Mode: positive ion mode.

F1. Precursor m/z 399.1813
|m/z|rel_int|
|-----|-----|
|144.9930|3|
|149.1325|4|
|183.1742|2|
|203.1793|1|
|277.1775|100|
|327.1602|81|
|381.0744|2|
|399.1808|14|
Unassigned. RT 9.3 min.

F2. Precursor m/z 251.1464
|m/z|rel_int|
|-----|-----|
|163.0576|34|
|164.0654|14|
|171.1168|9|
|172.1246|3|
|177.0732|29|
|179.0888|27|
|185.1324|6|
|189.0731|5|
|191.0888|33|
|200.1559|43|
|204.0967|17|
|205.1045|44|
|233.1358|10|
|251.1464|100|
Ion formula probably C15H23OS+. Confidence 0.87. RT 9.4 min.
Fragment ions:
251.1464 C15H23OS+ precursor
233.1358 C15H21S+ (H2O lost)
205.1045 C13H17S+ (C2H6O lost)
204.0967 C13H16S+•
200.1559 C15H20+•
191.0888 C12H15S+ (C3H8O lost)
189.0731 C12H13S+ (C3H10O lost)
185.1324 C14H17+ (CH6OS lost)
179.0888 C11H15S+ (C4H8O lost)
177.0732 C11H13S+ (C4H10O lost)
171.1168 C13H15+ (C2H8OS lost)
164.0654 C10H12S+•
163.0576 C10H11S+ (C5H12O lost)

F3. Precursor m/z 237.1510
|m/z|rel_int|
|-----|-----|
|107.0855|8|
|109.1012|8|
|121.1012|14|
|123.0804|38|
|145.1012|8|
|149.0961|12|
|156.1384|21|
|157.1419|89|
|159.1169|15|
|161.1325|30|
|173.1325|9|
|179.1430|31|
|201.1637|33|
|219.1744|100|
Ion formula probably C14H21O3+. Much of the strong signal is not assigned to this ion. RT 9.5 min.

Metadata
Source given for the study: environmental samples
Mass spectrometer: Q Exactive
Study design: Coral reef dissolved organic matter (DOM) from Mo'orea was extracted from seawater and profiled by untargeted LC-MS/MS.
Material: seawater DOM (PPL extract)
Setting: coral reef, Mo'orea
Method: Q Exactive LC-MS/MS, PPL extract
Data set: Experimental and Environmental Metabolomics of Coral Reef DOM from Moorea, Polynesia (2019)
